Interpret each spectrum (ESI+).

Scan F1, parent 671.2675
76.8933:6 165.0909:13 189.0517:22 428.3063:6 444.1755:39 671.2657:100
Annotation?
C33H44NaO13+; most likely C33H44O13 as [M+Na]+. No structure assigned. A better scan would help confirm this. Eluted at 319 s.
Assigned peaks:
- m/z 165.0909 C10H13O2+
- m/z 189.0517 C9H10NaO3+
- m/z 444.1755 C22H29NaO8+•
- m/z 671.2657 precursor

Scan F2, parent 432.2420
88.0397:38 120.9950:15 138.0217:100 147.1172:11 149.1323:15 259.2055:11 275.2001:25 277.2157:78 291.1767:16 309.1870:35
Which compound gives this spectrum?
By mass alone: 149.1323 C11H17+, 147.1172 C11H15+, 88.0397 C3H6NO2+. No formula scored well. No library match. Eluted at 324 s.

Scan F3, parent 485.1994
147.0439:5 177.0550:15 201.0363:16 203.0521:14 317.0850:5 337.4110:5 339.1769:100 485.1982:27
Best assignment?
Best ion formula, uncertain: C23H33O11+. A better scan would help confirm this. Eluted at 331 s.

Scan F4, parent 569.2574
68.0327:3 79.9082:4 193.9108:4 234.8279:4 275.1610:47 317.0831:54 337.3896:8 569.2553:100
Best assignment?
Ion formula C26H42NaO12+; adduct and structure open. A better scan would help confirm this. Eluted at 333 s.

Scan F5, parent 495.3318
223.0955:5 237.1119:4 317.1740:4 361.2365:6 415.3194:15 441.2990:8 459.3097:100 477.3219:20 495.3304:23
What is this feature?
Best ion formula, uncertain: C28H47O7+. Eluted at 342 s.
Assigned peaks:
- m/z 237.1119 C13H17O4+
- m/z 459.3097 C28H43O5+ (2 H2O lost)
- m/z 477.3219 C28H45O6+ (H2O lost)
- m/z 495.3304 precursor

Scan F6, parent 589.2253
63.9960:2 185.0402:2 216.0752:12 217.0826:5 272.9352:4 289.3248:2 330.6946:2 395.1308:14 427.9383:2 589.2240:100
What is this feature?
C28H38NaO12+; most likely C28H38O12 as [M+Na]+. No structure assigned. A better scan would help confirm this. Eluted at 357 s.
Assigned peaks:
- m/z 216.0752 C11H13NaO3+•
- m/z 395.1308 C17H24NaO9+ (C11H14O3 lost)
- m/z 589.2240 precursor

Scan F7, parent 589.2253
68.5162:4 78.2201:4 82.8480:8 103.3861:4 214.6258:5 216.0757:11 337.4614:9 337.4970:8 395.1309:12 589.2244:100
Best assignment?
Ion formula C28H38NaO12+; adduct and structure open. A better scan would help confirm this. Eluted at 358 s.

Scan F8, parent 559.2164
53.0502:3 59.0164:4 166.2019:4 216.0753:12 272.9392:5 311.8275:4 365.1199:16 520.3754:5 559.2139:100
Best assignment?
Best ion formula, uncertain: C27H36NaO11+. A better scan would help confirm this. Eluted at 364 s.

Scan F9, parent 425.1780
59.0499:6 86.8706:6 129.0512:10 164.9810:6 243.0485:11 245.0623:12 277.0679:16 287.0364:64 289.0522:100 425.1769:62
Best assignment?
C19H30NaO9+; most likely C19H30O9 as [M+Na]+. No structure assigned. Eluted at 366 s.

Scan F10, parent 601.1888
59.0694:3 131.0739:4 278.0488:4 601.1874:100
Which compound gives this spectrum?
Ion formula C28H34NaO13+; adduct and structure open. This ion alone may not settle the call. Eluted at 369 s.

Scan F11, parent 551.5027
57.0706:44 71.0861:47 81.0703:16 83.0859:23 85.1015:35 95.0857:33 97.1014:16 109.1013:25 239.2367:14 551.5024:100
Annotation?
Best ion formula, uncertain: C35H67O4+. Eluted at 445 s.
Assigned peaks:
- m/z 57.0706 C4H9+
- m/z 71.0861 C5H11+
- m/z 81.0703 C6H9+
- m/z 83.0859 C6H11+
- m/z 85.1015 C6H13+
- m/z 95.0857 C7H11+
- m/z 97.1014 C7H13+
- m/z 109.1013 C8H13+
- m/z 239.2367 C16H31O+
- m/z 551.5024 precursor

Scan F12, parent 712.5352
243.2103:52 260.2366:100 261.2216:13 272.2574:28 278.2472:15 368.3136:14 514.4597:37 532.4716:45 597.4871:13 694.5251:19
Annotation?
Tentatively the lipid HexCer 34:3;O3 (C40H73NO9, [M+H]+). Eluted at 452 s.
Assigned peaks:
- m/z 243.2103 C18H27+
- m/z 260.2366 C18H30N+
- m/z 261.2216 C18H29O+
- m/z 278.2472 C18H32NO+
- m/z 532.4716 C34H62NO3+ (C6H12O6 lost)
- m/z 597.4871 C39H65O4+ (CH9NO5 lost)
- m/z 694.5251 C40H72NO8+ (H2O lost)

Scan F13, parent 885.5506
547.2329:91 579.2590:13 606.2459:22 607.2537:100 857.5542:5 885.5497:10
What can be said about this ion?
Best ion formula, uncertain: C55H73N4O6+. Eluted at 456 s.

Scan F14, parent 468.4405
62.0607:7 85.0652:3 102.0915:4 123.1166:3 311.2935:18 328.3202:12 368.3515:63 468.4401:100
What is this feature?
Ion formula C29H58NO3+; adduct and structure open. Eluted at 457 s.

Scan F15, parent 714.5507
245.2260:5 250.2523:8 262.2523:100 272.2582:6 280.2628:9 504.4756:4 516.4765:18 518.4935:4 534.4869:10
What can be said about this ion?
Tentatively the lipid HexCer 34:2;O3 (C40H75NO9, [M+H]+). Eluted at 461 s.
Assigned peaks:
- m/z 245.2260 C18H29+
- m/z 250.2523 C17H32N+
- m/z 262.2523 C18H32N+
- m/z 272.2582 C16H34NO2+
- m/z 516.4765 C34H62NO2+ (C6H14O7 lost)
- m/z 518.4935 C34H64NO2+ (C6H12O7 lost)

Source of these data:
Organism: Cinnamomum verum
MS platform: Orbitrap Fusion
This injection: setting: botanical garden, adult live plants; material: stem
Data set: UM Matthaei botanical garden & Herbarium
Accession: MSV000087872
